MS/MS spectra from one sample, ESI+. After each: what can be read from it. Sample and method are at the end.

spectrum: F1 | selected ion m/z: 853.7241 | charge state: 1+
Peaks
67.0549:35.4% C5H7+
69.0705:17.7% C5H9+
71.0863:15.0% C5H11+
79.0548:15.1% C6H7+
81.0704:48.7% C6H9+
83.0861:18.8% C6H11+
85.1017:11.2% C6H13+
91.0547:11.4% C7H7+
93.0704:25.7% C7H9+
95.0859:54.1% C7H11+
97.1015:11.9% C7H13+
105.0703:13.7% C8H9+
107.0858:17.8% C8H11+
109.1015:27.1% C8H13+
119.0857:15.6% C9H11+
121.1013:21.3% C9H13+
123.1170:12.1% C9H15+
133.1013:16.7% C10H13+
135.1169:16.0% C10H15+
145.1013:12.5% C11H13+
147.1169:14.4% C11H15+
149.1324:12.5% C11H17+
159.1168:12.0% C12H15+
161.1323:11.4% C12H17+
261.2211:31.2% C18H29O+
575.5040:16.3%
597.4868:37.1% C37H66NaO4+
853.7277:100.0% C53H98NaO6+ (precursor)
//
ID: C53H98NaO6+; most likely C53H98O6 as [M+Na]+. No structure assigned. Likely class: Glycerolipids. It comes off at 931 s.

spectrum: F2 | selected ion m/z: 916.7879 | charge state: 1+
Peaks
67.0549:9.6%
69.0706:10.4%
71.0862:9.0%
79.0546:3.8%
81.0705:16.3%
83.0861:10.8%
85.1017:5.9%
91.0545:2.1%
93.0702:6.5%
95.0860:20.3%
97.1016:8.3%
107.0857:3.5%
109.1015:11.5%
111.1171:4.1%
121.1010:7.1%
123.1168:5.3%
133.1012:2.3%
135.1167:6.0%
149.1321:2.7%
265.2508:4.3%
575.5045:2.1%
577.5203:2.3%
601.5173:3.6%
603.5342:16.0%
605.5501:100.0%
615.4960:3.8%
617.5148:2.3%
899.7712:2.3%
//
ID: Small ions: 135.1167 C10H15+, 123.1168 C9H15+, 121.1010 C9H13+, 109.1015 C8H13+, 97.1016 C7H13+, 95.0860 C7H11+, 93.0702 C7H9+, 85.1017 C6H13+, 83.0861 C6H11+, 81.0705 C6H9+, 71.0862 C5H11+, 69.0706 C5H9+, 67.0549 C5H7+. It comes off at 954 s.

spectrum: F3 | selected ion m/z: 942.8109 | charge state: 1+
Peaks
67.0549:27.1% C5H7+
69.0705:21.8% C5H9+
79.0548:15.2% C6H7+
81.0705:35.1% C6H9+
83.0861:16.5% C6H11+
91.0547:21.1% C7H7+
93.0703:16.1% C7H9+
95.0860:40.0% C7H11+
105.0702:18.7% C8H9+
109.1012:19.6% C8H13+
117.0701:52.3% C9H9+
121.1014:16.7% C9H13+
129.0699:20.8% C10H9+
131.0855:57.8% C10H11+
141.0696:20.1% C11H9+
145.1012:20.8% C11H13+
173.1322:15.1% C13H17+
183.1167:23.8% C14H15+
184.0731:25.9% C9H12O4+•
187.1480:17.5% C14H19+
201.1636:51.9% C15H21+
267.2106:52.8% C20H27+
285.2209:95.0% C20H29O+
341.3047:14.4% C21H41O3+
605.5502:100.0% C39H73O4+
623.5030:39.7%
625.5184:41.4% C41H69O4+
907.7737:47.5% C59H103O6+ loss of H2O + NH3
//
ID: Best ion formula, uncertain: C59H108NO7+. It comes off at 919 s.

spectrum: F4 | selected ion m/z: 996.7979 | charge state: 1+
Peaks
69.0707:18.7% C5H9+
79.0548:45.3% C6H7+
81.0704:47.4% C6H9+
83.0861:20.8% C6H11+
91.0546:60.6% C7H7+
93.0703:38.0% C7H9+
95.0859:46.6% C7H11+
97.1017:17.2% C7H13+
105.0702:30.0% C8H9+
107.0857:25.0% C8H11+
109.1013:19.6% C8H13+
117.0700:21.8% C9H9+
119.0857:22.7% C9H11+
121.1012:20.6% C9H13+
129.0699:13.5% C10H9+
131.0853:27.9% C10H11+
133.1012:17.1% C10H13+
135.1169:16.2% C10H15+
145.1008:15.8% C11H13+
159.1166:12.1% C12H15+
293.2253:12.4%
311.2369:13.1% C22H31O+
313.2514:11.6%
339.2906:21.0% C21H39O3+
649.5175:100.0%
651.5345:81.8% C43H71O4+
697.5187:19.1% C47H69O4+
996.7905:13.0%
//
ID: The ion is C65H106NO6+. It comes off at 928 s.

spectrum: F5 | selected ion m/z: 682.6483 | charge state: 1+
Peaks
56.9899:2.4%
57.0708:2.9%
69.0706:3.1%
81.0706:9.7% C6H9+
95.0861:13.1% C7H11+
105.0697:2.9%
107.0853:2.5%
109.1014:13.1% C8H13+
121.1011:3.5%
123.1166:4.1% C9H15+
129.0016:2.5%
133.1016:3.5%
135.1168:14.6% C10H15+
147.1170:19.8% C11H15+
149.1323:5.3% C11H17+
161.1324:14.2% C12H17+
175.1484:4.5% C13H19+
189.1633:2.6%
243.2116:3.5%
257.2265:2.3%
276.1829:2.6%
301.2909:3.0%
369.3500:4.7%
383.3669:100.0% C28H47+
478.2664:2.4%
//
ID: [M+NH4]+ of C46H80O2; probably SE 28:1/18:1, CCCCCCCCC=CCCCCCCCC(=O)OC1CCC2(C)C(=CCC3C2CCC2(C)C(C(C)CCC(C)C(C)C)CCC32)C1 or a near isomer. Likely class: Steroids and steroid derivatives. It comes off at 1000 s.
Candidates for C46H80O2 [M+NH4]+, with the chance of each: 0.11 SE 28:1/18:1, CCCCCCCCC=CCCCCCCCC(=O)OC1CCC2(C)C(=CCC3C2CCC2(C)C(C(C)CCC(C)C(C)C)CCC32)C1; 0.04 CCCCCCCCCC=CCCCCCC(=O)OC1CCC2(C)C(=CCC3C2CCC2(C)C(C(C)CCC(CC)C(C)C)CCC32)C1; 0.85 not listed

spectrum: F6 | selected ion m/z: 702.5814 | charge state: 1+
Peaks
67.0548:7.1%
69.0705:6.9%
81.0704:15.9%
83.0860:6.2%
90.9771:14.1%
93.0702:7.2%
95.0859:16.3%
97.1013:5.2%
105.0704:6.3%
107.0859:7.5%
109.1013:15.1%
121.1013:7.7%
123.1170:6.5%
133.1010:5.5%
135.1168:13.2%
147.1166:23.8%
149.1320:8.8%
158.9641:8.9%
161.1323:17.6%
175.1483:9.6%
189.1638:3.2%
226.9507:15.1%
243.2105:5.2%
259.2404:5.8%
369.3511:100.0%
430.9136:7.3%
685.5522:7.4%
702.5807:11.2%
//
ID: Tentative formulas, best first: C47H76NO3+ 0.71; C40H81NO6P+ 0.18. If right, neutral C47H72O3, [M+NH4]+. Under C47H76NO3+: fragment formulas: 369.3511 C27H45+, 243.2105 C18H27+, 175.1483 C13H19+, 161.1323 C12H17+, 149.1320 C11H17+, 147.1166 C11H15+, 135.1168 C10H15+, 133.1010 C10H13+, 123.1170 C9H15+, 121.1013 C9H13+, 109.1013 C8H13+, 107.0859 C8H11+, 105.0704 C8H9+, 97.1013 C7H13+, 95.0859 C7H11+, 93.0702 C7H9+, 83.0860 C6H11+, 81.0704 C6H9+, 69.0705 C5H9+, 67.0548 C5H7+. It comes off at 925 s.

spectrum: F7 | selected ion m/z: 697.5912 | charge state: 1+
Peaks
67.0548:14.2% C5H7+
69.0705:10.1% C5H9+
79.0545:12.0% C6H7+
81.0704:51.5% C6H9+
83.0859:11.8% C6H11+
93.0702:26.2% C7H9+
95.0860:53.2% C7H11+
97.1019:7.9% C7H13+
105.0700:15.7% C8H9+
107.0859:21.2% C8H11+
109.1013:23.1% C8H13+
119.0853:17.2% C9H11+
121.1014:19.9% C9H13+
123.1167:17.2% C9H15+
131.0854:13.7% C10H11+
133.1010:18.1% C10H13+
135.1171:17.7% C10H15+
145.1007:14.1% C11H13+
147.1165:20.3% C11H15+
149.1323:14.2% C11H17+
159.1164:15.4% C12H15+
161.1318:9.4%
173.1320:11.5% C13H17+
175.1479:10.6% C13H19+
187.1479:9.7% C14H19+
369.3493:20.1%
409.3091:10.2%
697.5908:100.0% C49H77O2+ (precursor)
//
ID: Best ion formula, uncertain: C49H77O2+. This ion alone may not settle the call. It comes off at 948 s.

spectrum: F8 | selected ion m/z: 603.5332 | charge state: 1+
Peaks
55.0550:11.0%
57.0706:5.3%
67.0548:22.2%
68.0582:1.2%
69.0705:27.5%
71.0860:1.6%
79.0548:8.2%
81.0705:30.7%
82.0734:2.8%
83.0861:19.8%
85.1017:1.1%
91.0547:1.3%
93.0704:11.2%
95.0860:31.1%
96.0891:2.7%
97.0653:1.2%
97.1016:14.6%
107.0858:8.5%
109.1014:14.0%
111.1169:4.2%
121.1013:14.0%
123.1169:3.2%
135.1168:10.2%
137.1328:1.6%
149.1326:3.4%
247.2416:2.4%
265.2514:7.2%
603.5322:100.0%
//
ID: Tentative formulas, best first: C39H71O4+ 0.87. If right, neutral C39H70O4, [M+H]+. Under C39H71O4+: peaks explained: 247.2416 C18H31+, 149.1326 C11H17+, 137.1328 C10H17+, 135.1168 C10H15+, 123.1169 C9H15+, 121.1013 C9H13+, 111.1169 C8H15+, 109.1014 C8H13+, 107.0858 C8H11+, 97.1016 C7H13+, 95.0860 C7H11+, 93.0704 C7H9+, 91.0547 C7H7+, 83.0861 C6H11+, 81.0705 C6H9+, 79.0548 C6H7+, 71.0860 C5H11+, 69.0705 C5H9+, 67.0548 C5H7+, 57.0706 C4H9+, 55.0550 C4H7+. It comes off at 931 s.

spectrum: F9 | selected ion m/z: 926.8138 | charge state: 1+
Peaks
67.0548:74.5% C5H7+
68.0582:10.4%
69.0706:32.4% C5H9+
79.0547:26.5% C6H7+
80.0579:10.0%
81.0704:100.0% C6H9+
82.0737:22.1%
83.0860:21.3% C6H11+
93.0704:41.9% C7H9+
95.0860:93.8% C7H11+
96.0892:20.7%
97.1012:18.4% C7H13+
107.0856:22.9% C8H11+
109.1012:54.1% C8H13+
110.1042:19.8%
119.0858:10.2% C9H11+
121.1013:27.5% C9H13+
123.1169:23.8% C9H15+
135.1166:25.1% C10H15+
149.1326:10.2% C11H17+
578.5082:11.7% C40H66O2+•
600.5060:29.7%
601.5134:40.7%
627.5228:31.2% C40H69NO4+•
628.5396:70.2%
629.5403:77.7% C40H71NO4+•
909.7774:38.3%
926.8187:56.8% C59H108NO6+ (precursor)
//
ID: Best ion formula, uncertain: C59H108NO6+. It comes off at 944 s.

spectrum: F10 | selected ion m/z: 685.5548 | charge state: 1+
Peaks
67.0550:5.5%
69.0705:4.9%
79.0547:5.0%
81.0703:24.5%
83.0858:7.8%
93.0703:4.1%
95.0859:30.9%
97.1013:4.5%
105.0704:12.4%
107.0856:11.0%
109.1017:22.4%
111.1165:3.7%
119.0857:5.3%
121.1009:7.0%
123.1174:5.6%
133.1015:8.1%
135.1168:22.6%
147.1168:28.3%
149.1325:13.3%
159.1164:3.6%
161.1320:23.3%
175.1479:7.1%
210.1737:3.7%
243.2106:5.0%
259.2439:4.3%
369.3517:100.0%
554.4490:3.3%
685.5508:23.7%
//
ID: Tentative formulas, best first: C47H73O3+ 0.51. If right, neutral C47H72O3, [M+H]+. Under C47H73O3+: fragments: 369.3517 C27H45+, 259.2439 C19H31+, 243.2106 C18H27+, 175.1479 C13H19+, 161.1320 C12H17+, 149.1325 C11H17+, 147.1168 C11H15+, 135.1168 C10H15+, 133.1015 C10H13+, 123.1174 C9H15+, 121.1009 C9H13+, 119.0857 C9H11+, 109.1017 C8H13+, 107.0856 C8H11+, 105.0704 C8H9+, 97.1013 C7H13+, 95.0859 C7H11+, 93.0703 C7H9+, 83.0858 C6H11+, 81.0703 C6H9+, 79.0547 C6H7+, 69.0705 C5H9+, 67.0550 C5H7+. It comes off at 928 s.

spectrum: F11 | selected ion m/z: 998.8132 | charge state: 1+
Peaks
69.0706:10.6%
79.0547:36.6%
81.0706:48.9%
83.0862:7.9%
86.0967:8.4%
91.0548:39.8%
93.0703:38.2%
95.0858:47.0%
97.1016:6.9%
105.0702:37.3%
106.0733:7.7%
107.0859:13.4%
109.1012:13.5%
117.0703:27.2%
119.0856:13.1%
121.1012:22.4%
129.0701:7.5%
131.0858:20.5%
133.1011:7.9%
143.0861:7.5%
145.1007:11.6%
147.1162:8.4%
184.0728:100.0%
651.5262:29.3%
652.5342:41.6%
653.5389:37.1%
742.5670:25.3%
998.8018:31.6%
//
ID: Small ions: 143.0861 C11H11+, 133.1011 C10H13+, 131.0858 C10H11+, 129.0701 C10H9+, 121.1012 C9H13+, 119.0856 C9H11+, 117.0703 C9H9+, 109.1012 C8H13+, 107.0859 C8H11+, 105.0702 C8H9+, 97.1016 C7H13+, 95.0858 C7H11+, 93.0703 C7H9+, 91.0548 C7H7+, 86.0967 C5H12N+, 83.0862 C6H11+, 81.0706 C6H9+, 79.0547 C6H7+, 69.0706 C5H9+. Possible markers: 91.0548 (benzyl or tropylium). It comes off at 922 s.

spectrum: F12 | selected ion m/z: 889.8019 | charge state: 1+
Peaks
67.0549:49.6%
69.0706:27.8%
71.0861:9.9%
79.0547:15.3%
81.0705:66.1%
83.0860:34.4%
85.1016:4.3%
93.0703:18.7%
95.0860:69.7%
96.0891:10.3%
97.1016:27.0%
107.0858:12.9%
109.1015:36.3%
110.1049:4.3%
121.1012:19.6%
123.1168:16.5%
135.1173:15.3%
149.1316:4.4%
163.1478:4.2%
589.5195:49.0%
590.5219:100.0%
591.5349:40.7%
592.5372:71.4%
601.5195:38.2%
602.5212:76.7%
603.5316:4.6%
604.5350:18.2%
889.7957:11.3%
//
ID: The ion is C56H106NO6+. Likely class: Glycerolipids. What was isolated is the M+1 isotope of that ion. It comes off at 969 s.

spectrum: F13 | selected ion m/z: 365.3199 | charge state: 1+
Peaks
57.0708:1.6% C4H9+
69.0706:2.4% C5H9+
71.0864:2.3% C5H11+
81.0705:32.1% C6H9+
83.0861:2.4% C6H11+
93.0708:3.0% C7H9+
95.0860:2.9% C7H11+
97.1014:1.5% C7H13+
107.0858:1.7% C8H11+
109.1018:2.8% C8H13+
118.9926:1.9%
143.0858:2.8% C11H11+
145.1013:3.4% C11H13+
156.9427:1.6%
157.1011:20.3% C12H13+
171.1174:3.3% C13H15+
183.1171:6.8% C14H15+
185.1322:2.3% C14H17+
197.1331:7.1% C15H17+
199.1487:2.7% C15H19+
211.1479:9.1% C16H19+
213.1659:1.8%
225.1640:7.2% C17H21+
239.1807:1.8% C18H23+
253.1959:1.7% C19H25+
261.0024:1.5%
285.2560:1.9%
365.3198:100.0% C27H41+ (precursor)
//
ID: C27H41+; most likely C27H44O2 as [M+H-2H2O]+. No structure assigned. Likely class: Steroids and steroid derivatives. It comes off at 942 s.

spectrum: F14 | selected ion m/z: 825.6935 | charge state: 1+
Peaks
67.0547:4.7% C5H7+
69.0704:4.4% C5H9+
81.0701:4.7% C6H9+
83.0860:4.1% C6H11+
85.1014:3.1% C6H13+
95.0857:13.7% C7H11+
109.1010:4.8% C8H13+
121.1009:3.7% C9H13+
123.1170:2.7% C9H15+
176.8855:2.4%
206.9914:13.1% C7H4NaO6+
207.0156:4.5%
543.4311:3.1%
547.4702:3.1% C33H64NaO4+
549.4846:3.0% C33H66NaO4+
569.4522:3.1%
706.5845:2.9%
825.6925:100.0% C51H94NaO6+ (precursor)
//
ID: C51H94NaO6+; most likely C51H94O6 as [M+Na]+. No structure assigned. Likely class: Glycerolipids. A better scan would help confirm this. It comes off at 945 s.

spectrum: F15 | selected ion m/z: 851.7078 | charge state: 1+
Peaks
67.0550:6.8% C5H7+
69.0706:4.2% C5H9+
71.0860:4.7% C5H11+
79.0548:3.8% C6H7+
81.0705:10.2% C6H9+
83.0861:4.6% C6H11+
85.1017:3.7% C6H13+
93.0702:3.6% C7H9+
95.0859:10.6% C7H11+
97.1016:3.3% C7H13+
105.0698:0.8% C8H9+
107.0858:2.3% C8H11+
109.1015:5.1% C8H13+
121.1011:4.4% C9H13+
123.1171:1.3% C9H15+
135.1171:1.3% C10H15+
149.1337:1.1% C11H17+
239.2382:1.0% C16H31O+
549.4884:2.7%
551.5046:2.4%
569.4468:1.0%
571.4687:2.9%
573.4836:8.3%
575.4987:1.9%
577.5093:0.9%
595.4689:6.9% C37H64NaO4+
597.4843:1.0% C37H66NaO4+
851.7093:100.0% C53H96NaO6+ (precursor)
//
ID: C53H96NaO6+; most likely C53H96O6 as [M+Na]+. No structure assigned. Likely class: Glycerolipids. It comes off at 951 s.

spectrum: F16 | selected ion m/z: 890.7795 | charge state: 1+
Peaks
67.0548:10.2% C5H7+
69.0705:8.8% C5H9+
71.0861:7.8% C5H11+
79.0548:2.8%
81.0704:18.2% C6H9+
83.0861:8.7% C6H11+
85.1016:4.6% C6H13+
93.0704:5.3% C7H9+
95.0860:22.4% C7H11+
97.1016:7.4% C7H13+
109.1016:8.9% C8H13+
111.1172:2.9%
121.1011:6.9% C9H13+
123.1170:4.7% C9H15+
135.1164:6.4% C10H15+
264.2676:3.2%
265.2518:3.2%
575.5049:16.5% C37H67O4+
577.5186:100.0% C37H69O4+
603.5372:6.2% C39H71O4+
617.5112:3.6%
//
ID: C55H104NO7+; most likely C55H100O7 as [M+NH4]+. No structure assigned. It comes off at 951 s.

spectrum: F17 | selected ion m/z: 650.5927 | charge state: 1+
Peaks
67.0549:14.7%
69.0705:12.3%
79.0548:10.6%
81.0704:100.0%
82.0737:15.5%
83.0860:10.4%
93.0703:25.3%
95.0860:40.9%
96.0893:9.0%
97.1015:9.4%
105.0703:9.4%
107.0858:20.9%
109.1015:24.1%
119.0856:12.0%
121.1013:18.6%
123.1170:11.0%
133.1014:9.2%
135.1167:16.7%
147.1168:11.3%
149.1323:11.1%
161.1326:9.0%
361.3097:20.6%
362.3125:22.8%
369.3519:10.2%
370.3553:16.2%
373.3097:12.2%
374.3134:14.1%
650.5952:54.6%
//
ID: A weak lead: CE 18:2, C45H76O2, [M+H]+. What was isolated is the M+1 isotope of that ion. It comes off at 971 s.

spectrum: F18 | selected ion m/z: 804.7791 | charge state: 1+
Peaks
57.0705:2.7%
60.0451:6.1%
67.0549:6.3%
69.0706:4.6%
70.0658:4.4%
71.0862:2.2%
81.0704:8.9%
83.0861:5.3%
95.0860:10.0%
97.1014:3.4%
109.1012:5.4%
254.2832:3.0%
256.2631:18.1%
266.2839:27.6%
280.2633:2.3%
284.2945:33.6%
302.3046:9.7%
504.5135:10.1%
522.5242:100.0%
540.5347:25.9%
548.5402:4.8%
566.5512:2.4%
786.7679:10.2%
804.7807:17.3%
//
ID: Small ions: 109.1012 C8H13+, 95.0860 C7H11+, 83.0861 C6H11+, 81.0704 C6H9+, 67.0549 C5H7+, 60.0451 C2H6NO+. It comes off at 938 s.

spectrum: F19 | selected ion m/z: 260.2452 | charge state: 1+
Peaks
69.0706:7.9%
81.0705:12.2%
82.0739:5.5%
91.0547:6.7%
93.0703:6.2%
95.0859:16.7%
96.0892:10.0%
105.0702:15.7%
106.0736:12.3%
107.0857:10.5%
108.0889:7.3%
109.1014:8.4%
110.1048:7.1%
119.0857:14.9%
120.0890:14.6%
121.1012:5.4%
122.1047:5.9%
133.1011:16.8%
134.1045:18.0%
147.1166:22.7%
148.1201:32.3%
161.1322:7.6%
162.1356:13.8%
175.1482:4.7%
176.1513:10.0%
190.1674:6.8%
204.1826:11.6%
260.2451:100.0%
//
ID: Neutral losses: C4H8 to 204.1826. It comes off at 998 s.

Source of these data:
Species: Homo sapiens
Instrument: Q-Exactive HF
Time: after training
Treatment: after mindfulness training
Project: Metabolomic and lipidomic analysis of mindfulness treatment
Keywords: Metabolomics, lipidomics, LC-MS, mindfulness meditation
